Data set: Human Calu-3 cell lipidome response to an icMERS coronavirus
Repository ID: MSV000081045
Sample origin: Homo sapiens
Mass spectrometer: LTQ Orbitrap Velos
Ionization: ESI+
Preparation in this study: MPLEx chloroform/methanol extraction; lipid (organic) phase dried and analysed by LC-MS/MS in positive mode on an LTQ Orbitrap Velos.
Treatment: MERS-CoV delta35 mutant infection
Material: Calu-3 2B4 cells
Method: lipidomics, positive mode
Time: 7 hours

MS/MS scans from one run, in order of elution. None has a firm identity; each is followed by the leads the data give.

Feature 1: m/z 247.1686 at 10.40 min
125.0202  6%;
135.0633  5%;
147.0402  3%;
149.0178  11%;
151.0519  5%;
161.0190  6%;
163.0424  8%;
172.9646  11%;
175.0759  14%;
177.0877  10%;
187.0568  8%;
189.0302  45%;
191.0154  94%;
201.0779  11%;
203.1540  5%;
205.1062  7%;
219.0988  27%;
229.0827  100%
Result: Composition C16H23O2+; not identified further. This scan alone may not settle the call. Some main peaks are unassigned, so the spectrum may be mixed.

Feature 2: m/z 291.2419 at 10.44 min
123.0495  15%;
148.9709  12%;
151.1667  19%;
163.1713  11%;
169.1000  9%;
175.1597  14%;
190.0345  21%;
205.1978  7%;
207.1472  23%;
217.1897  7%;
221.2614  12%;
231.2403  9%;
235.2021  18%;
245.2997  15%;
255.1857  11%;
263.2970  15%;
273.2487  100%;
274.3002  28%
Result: Ion formula probably C18H31N2O+. This scan alone may not settle the call. Some main peaks are unassigned, so the spectrum may be mixed.

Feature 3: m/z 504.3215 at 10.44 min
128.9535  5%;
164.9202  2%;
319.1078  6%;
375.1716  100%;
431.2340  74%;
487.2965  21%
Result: Ion formula probably C29H47NO4P+. (p = 0.59).
Structure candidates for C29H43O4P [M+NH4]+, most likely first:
- CC(C)(C)c1cc2c(c(C(C)(C)C)c1)OP(=O)(O)Oc1c(cc(C(C)(C)C)cc1C(C)(C)C)C2 47%
- none of these 53%
Fragment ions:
- 375.1716: C21H28O4P+
- 431.2340: C25H36O4P+ (loss of C4H11N)
- 487.2965: C29H44O4P+ (loss of NH3)

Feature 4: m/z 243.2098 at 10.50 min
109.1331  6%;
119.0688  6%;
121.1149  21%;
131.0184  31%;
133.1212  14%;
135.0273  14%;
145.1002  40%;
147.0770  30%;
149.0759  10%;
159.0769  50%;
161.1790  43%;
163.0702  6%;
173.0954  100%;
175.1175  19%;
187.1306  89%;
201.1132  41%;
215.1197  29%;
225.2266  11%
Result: Composition C18H27+; not identified further. This scan alone may not settle the call. Some main peaks are unassigned, so the spectrum may be mixed.

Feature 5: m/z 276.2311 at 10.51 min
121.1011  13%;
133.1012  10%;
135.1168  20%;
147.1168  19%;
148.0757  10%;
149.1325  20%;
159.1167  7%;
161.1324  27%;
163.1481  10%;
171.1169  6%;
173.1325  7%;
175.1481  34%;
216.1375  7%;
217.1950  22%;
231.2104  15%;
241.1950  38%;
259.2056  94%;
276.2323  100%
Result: A weak lead: FA 18:4 amide, C18H29NO, [M+H]+. (p = 0.52).
Fragment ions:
- 121.1011: C9H13+
- 133.1012: C10H13+
- 135.1168: C10H15+
- 147.1168: C11H15+
- 148.0757: C9H10NO+
- 149.1325: C11H17+
- 159.1167: C12H15+
- 161.1324: C12H17+
- 163.1481: C12H19+
- 173.1325: C13H17+
- 175.1481: C13H19+
- 217.1950: C16H25+ (loss of C2H5NO)
- 231.2104: C17H27+ (loss of CH3NO)
- 241.1950: C18H25+ (loss of H2O + NH3)
- 259.2056: C18H27O+ (loss of NH3)
- 276.2323: C18H30NO+ (precursor)

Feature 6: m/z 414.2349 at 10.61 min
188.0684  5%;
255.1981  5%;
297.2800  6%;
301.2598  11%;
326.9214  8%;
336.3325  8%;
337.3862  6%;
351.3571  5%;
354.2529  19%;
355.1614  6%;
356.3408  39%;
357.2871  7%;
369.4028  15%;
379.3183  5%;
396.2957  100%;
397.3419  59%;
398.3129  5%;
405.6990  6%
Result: Composition C21H33N3NaO4+; not identified further. This ion alone may not settle the call.

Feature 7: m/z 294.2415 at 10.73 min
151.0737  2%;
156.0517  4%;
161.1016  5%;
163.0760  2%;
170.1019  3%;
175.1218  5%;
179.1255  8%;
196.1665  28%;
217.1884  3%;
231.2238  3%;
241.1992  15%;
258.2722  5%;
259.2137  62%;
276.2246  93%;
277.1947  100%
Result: Composition C18H32NO2+; not identified further. This scan alone may not settle the call. Some main peaks are unassigned, so the spectrum may be mixed.

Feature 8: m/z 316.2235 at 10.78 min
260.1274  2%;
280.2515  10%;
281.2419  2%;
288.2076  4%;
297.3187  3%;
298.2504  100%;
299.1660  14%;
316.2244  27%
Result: Composition C18H31NNaO2+; not identified further. This ion alone may not settle the call. Some main peaks are unassigned, so the spectrum may be mixed.

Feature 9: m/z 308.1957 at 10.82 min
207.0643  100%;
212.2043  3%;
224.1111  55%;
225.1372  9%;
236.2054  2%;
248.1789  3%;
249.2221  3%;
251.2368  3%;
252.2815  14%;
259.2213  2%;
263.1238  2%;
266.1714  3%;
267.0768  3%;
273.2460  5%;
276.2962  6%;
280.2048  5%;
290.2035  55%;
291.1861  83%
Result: Ion formula probably C16H26N3O3+. This scan alone may not settle the call. Some main peaks are unassigned, so the spectrum may be mixed.

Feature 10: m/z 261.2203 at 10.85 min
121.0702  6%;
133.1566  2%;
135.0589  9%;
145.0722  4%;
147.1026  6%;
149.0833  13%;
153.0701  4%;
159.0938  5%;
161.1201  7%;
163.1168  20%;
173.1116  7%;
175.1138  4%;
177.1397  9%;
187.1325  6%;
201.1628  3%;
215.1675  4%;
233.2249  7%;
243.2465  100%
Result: Ion formula probably C18H29O+. This scan alone may not settle the call. Some main peaks are unassigned, so the spectrum may be mixed.

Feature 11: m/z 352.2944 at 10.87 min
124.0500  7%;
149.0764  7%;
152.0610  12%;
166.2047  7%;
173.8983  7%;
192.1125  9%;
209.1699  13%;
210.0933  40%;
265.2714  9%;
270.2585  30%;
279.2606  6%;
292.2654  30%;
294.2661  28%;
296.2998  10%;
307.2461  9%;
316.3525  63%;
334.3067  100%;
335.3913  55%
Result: Ion formula probably C20H38N3O2+. This scan alone may not settle the call. Some main peaks are unassigned, so the spectrum may be mixed.

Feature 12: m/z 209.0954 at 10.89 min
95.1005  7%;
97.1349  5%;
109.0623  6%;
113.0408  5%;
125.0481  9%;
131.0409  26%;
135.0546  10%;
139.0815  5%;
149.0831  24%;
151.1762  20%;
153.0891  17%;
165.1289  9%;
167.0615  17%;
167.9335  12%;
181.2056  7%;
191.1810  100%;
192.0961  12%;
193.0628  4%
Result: Composition C15H13O+; not identified further. This scan alone may not settle the call. Some main peaks are unassigned, so the spectrum may be mixed.

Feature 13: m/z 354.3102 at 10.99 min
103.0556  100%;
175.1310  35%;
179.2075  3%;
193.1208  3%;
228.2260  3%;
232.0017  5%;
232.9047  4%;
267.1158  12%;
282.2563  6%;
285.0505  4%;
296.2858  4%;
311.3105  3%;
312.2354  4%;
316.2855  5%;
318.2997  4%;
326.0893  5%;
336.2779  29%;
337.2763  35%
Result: Reads as siloxane background ion. This scan alone may not settle the call. (p = 0.93)

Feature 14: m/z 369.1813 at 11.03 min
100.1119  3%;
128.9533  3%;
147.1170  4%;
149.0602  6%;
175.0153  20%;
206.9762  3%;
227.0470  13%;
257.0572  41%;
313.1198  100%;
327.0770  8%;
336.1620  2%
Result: Precursor loses C4H8 to 313.1198. Ranked ion formulas (unconfirmed): C19H30O5P+ 0.55. If right, neutral C19H29O5P, [M+H]+. Assuming C19H30O5P+: fragment formulas: 313.1198 C15H22O5P+, 257.0572 C11H14O5P+, 227.0470 C10H12O4P+, 175.0153 C6H8O4P+, 149.0602 C9H9O2+.

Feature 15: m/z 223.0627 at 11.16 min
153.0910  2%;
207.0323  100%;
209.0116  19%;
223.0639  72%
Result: Reads as siloxane background ion. (p = 0.95)

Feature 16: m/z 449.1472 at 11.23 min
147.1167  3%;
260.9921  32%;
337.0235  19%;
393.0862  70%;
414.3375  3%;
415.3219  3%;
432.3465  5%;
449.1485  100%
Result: Precursor loses C4H8 to 393.0862. Ranked ion formulas (unconfirmed): C20H25N4O6S+ 0.55. If right, neutral C20H24N4O6S, [M+H]+. Assuming C20H25N4O6S+: fragments: 393.0862 C16H17N4O6S+, 337.0235 C12H9N4O6S+, 260.9921 C6H5N4O6S+, 147.1167 C11H15+.

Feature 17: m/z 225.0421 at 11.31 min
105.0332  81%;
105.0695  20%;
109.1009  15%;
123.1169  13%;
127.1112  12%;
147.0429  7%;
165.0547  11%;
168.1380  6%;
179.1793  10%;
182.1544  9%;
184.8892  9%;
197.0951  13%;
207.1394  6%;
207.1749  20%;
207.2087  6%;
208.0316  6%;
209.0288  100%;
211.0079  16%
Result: Fragments with one fitting formula: 105.0695 C8H9+.

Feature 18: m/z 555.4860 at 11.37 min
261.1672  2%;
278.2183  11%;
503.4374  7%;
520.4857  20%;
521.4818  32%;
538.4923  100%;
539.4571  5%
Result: Ion formula probably C36H63N2O2+. This scan alone may not settle the call. Some main peaks are unassigned, so the spectrum may be mixed.

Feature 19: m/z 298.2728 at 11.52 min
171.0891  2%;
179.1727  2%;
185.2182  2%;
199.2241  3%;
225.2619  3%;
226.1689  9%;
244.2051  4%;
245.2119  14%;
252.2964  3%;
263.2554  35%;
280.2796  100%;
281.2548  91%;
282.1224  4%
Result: Ion formula probably C18H36NO2+. This scan alone may not settle the call. Some main peaks are unassigned, so the spectrum may be mixed.

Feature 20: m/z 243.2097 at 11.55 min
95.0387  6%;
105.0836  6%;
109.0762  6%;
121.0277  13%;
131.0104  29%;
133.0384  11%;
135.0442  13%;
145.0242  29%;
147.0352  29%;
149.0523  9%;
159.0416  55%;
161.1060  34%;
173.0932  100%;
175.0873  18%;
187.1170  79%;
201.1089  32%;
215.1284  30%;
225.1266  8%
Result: Composition C18H27+; not identified further. This scan alone may not settle the call. Some main peaks are unassigned, so the spectrum may be mixed.

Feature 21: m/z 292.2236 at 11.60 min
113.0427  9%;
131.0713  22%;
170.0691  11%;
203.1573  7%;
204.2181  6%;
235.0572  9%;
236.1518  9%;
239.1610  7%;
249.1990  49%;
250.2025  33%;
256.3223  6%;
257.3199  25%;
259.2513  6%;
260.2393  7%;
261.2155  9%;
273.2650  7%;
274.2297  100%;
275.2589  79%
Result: Composition C16H31NNaO2+; not identified further. This ion alone may not settle the call. Some main peaks are unassigned, so the spectrum may be mixed.

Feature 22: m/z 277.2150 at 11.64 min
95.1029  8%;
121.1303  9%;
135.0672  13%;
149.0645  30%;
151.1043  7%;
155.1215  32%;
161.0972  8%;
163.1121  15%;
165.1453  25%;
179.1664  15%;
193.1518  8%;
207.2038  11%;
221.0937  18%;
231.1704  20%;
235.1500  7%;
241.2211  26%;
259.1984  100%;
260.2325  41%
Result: Composition C18H29O2+; not identified further. This scan alone may not settle the call. Some main peaks are unassigned, so the spectrum may be mixed.

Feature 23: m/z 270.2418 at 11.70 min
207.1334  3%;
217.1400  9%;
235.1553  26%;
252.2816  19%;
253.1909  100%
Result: Composition C16H32NO2+; not identified further. This scan alone may not settle the call. Some main peaks are unassigned, so the spectrum may be mixed.

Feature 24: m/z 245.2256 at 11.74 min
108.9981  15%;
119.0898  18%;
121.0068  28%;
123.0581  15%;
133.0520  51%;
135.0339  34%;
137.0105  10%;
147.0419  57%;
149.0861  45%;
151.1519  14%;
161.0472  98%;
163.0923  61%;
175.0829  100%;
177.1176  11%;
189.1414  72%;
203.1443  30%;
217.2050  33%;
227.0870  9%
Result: Composition C18H29+; not identified further. This scan alone may not settle the call. Some main peaks are unassigned, so the spectrum may be mixed.

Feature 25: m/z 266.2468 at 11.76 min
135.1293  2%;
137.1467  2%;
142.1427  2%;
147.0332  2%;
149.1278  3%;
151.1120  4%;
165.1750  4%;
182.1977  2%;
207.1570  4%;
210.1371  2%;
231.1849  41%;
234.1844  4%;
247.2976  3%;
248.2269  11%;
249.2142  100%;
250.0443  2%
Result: Ion formula probably C17H32NO+. Some main peaks are unassigned, so the spectrum may be mixed.
